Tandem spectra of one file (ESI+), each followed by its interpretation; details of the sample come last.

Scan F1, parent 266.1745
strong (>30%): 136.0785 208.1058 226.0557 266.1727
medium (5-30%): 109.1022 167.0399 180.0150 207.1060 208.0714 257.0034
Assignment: Ion formula C13H25NNaO3+; adduct and structure open. This ion alone may not settle the call. Eluted at 4.2 min.

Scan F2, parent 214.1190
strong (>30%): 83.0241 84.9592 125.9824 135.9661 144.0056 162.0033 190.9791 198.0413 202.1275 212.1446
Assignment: Tentative composition C12H17NNaO+. This ion alone may not settle the call. Some main peaks are unassigned, so the spectrum may be mixed. Eluted at 5.0 min.

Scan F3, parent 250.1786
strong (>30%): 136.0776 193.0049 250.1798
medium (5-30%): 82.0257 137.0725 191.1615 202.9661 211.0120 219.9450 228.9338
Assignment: Tentative composition C13H25NNaO2+. This ion alone may not settle the call. Some main peaks are unassigned, so the spectrum may be mixed. Eluted at 4.5 min.

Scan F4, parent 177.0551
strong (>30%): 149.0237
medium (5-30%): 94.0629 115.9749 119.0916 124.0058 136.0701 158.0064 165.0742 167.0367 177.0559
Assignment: Tentative composition C10H9O3+. Eluted at 4.8 min.
Ranked candidates for C10H10O4 [M+H-H2O]+: Monoethyl phthalate, CCOC(=O)c1ccccc1C(=O)O (0.30); other (0.70)
Assigned peaks: 149.0237: C8H5O3+ (loss of C2H4); 177.0559: precursor

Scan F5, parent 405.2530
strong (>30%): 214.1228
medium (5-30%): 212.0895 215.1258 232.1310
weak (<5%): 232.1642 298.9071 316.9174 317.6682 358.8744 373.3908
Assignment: Tentative composition C20H37O8+. This scan alone may not settle the call. Some main peaks are unassigned, so the spectrum may be mixed. Eluted at 4.3 min.

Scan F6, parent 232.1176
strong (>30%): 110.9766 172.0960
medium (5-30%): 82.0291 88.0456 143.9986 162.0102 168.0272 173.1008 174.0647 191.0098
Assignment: Tentative composition C10H18NO5+. This scan alone may not settle the call. Some main peaks are unassigned, so the spectrum may be mixed. Eluted at 2.2 min.

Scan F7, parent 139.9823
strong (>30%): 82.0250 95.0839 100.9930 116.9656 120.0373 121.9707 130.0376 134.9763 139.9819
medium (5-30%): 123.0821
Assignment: Precursor loses H2O to 121.9707. Eluted at 3.4 min.

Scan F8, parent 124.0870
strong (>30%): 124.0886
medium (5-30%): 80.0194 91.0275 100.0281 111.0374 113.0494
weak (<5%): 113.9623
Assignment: Tentative composition C6H10N3+. Eluted at 4.3 min.

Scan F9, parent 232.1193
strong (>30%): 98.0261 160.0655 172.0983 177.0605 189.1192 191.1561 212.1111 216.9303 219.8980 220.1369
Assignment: Tentative composition C10H18NO5+. This scan alone may not settle the call. Some main peaks are unassigned, so the spectrum may be mixed. Eluted at 4.0 min.

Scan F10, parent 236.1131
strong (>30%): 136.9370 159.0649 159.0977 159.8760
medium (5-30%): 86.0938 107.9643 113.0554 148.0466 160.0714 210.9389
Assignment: Tentative composition C9H18NO6+. This scan alone may not settle the call. Some main peaks are unassigned, so the spectrum may be mixed. Eluted at 2.9 min.

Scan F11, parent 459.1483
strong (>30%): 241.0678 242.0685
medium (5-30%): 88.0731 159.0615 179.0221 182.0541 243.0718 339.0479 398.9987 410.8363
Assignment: Tentative composition C18H28NaO12+. This ion alone may not settle the call. Eluted at 3.0 min.

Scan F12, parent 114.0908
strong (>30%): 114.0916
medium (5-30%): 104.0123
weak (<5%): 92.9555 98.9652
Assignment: Tentative composition C6H12NO+. This scan alone may not settle the call. Eluted at 2.9 min.

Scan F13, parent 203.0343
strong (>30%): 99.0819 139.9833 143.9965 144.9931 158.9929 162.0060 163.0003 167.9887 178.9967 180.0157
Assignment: Unassigned. Eluted at 3.7 min.

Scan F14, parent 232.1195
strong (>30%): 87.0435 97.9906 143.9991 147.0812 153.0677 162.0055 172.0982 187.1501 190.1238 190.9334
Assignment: Tentative composition C10H18NO5+. This scan alone may not settle the call. Some main peaks are unassigned, so the spectrum may be mixed. Eluted at 3.6 min.

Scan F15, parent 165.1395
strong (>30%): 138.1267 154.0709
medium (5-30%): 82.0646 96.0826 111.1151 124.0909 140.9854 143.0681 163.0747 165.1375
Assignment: Tentative composition C10H17N2+. This scan alone may not settle the call. Some main peaks are unassigned, so the spectrum may be mixed. Eluted at 4.4 min.

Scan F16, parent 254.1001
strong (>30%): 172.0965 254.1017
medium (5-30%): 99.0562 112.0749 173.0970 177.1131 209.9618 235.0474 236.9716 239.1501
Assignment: Tentative composition C10H17NNaO5+. This ion alone may not settle the call. Eluted at 3.7 min.

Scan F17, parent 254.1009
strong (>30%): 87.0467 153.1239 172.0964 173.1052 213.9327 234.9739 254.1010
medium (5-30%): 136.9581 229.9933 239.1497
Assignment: Tentative composition C10H17NNaO5+. This ion alone may not settle the call. Some main peaks are unassigned, so the spectrum may be mixed. Eluted at 2.1 min.

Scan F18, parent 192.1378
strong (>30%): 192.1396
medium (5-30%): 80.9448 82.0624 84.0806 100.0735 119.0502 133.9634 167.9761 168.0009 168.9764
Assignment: Ion formula C12H18NO+; adduct and structure open. This scan alone may not settle the call. Eluted at 5.0 min.

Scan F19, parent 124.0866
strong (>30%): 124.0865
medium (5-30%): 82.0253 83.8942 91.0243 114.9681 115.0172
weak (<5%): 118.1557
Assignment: Ion formula C6H10N3+; adduct and structure open. This scan alone may not settle the call. Eluted at 5.0 min.

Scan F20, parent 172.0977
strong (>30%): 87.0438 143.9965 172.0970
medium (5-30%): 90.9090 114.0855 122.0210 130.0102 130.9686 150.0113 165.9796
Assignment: Tentative composition C8H14NO3+. This scan alone may not settle the call. Some main peaks are unassigned, so the spectrum may be mixed. Eluted at 2.6 min.

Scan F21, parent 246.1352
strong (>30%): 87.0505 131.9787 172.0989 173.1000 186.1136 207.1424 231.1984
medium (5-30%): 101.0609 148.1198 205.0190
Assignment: Tentative composition C11H20NO5+. This scan alone may not settle the call. Some main peaks are unassigned, so the spectrum may be mixed. Eluted at 2.9 min.

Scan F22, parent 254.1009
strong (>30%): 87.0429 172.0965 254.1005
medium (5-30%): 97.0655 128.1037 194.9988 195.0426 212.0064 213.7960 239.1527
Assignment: Ion formula C10H17NNaO5+; adduct and structure open. This scan alone may not settle the call. Eluted at 2.7 min.

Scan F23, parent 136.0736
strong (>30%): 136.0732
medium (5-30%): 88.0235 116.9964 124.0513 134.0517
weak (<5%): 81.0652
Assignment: Tentative composition C6H11NNaO+. This scan alone may not settle the call. Eluted at 4.5 min.

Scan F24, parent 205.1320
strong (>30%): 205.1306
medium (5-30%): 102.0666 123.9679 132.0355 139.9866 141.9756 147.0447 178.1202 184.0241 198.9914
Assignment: Ion formula C10H18N2NaO+; adduct and structure open. This ion alone may not settle the call. Some main peaks are unassigned, so the spectrum may be mixed. Eluted at 3.3 min.

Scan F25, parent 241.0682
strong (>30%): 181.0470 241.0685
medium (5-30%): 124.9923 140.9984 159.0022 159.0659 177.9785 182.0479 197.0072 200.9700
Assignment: [M+Na]+ of C9H14O6; best candidate, uncertain: triacetin, CC(=O)OCC(COC(C)=O)OC(C)=O. Eluted at 3.0 min.

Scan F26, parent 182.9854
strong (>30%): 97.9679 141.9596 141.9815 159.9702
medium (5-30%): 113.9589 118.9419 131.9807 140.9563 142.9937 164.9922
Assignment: Reads as inorganic or metal-containing ion. This scan alone may not settle the call. Eluted at 2.2 min.

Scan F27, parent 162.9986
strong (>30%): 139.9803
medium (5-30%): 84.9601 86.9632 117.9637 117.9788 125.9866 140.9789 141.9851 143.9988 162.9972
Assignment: Reads as inorganic or metal-containing ion. This scan alone may not settle the call. Eluted at 0.8 min.

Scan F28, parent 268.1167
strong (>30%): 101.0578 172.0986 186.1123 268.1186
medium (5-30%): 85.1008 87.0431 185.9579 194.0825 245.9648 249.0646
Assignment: Tentative composition C11H19NNaO5+. Eluted at 2.8 min.

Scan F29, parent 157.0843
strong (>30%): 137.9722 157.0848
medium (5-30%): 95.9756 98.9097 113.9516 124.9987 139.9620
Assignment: Tentative composition C6H14NaO3+. This ion alone may not settle the call. Eluted at 1.1 min.

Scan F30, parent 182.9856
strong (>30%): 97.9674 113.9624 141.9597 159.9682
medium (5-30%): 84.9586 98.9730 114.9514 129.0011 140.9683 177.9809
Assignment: Reads as inorganic or metal-containing ion. This scan alone may not settle the call. Eluted at 1.7 min.

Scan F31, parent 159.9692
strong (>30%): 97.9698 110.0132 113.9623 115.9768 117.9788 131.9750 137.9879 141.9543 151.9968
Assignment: Reads as inorganic or metal-containing ion. This scan alone may not settle the call. Eluted at 2.1 min.

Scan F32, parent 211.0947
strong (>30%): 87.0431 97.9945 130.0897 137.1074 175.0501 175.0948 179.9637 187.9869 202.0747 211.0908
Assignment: Small ions: 87.0431 C4H7O2+. Eluted at 3.2 min.

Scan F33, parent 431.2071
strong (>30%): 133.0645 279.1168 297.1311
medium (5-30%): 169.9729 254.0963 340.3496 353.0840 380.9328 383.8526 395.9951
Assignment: Tentative composition C24H31O7+. Some main peaks are unassigned, so the spectrum may be mixed. Eluted at 5.1 min.

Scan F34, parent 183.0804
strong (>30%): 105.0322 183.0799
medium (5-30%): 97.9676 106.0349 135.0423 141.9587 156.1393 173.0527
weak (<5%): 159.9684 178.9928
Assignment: Tentative composition C13H11O+. This scan alone may not settle the call. Eluted at 5.1 min.

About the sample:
Mass spectrometer: maXis
Study design: Skin swabs from Hadza people and from chimpanzees, plus environmental items such as repellents, were profiled by untargeted LC-MS/MS. The design compares skin of different body sites and species against control blanks.
Method: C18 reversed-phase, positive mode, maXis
Run type: blank
Project: Skin of the Hadza - C18-LC-MS/MS Positive Polarity
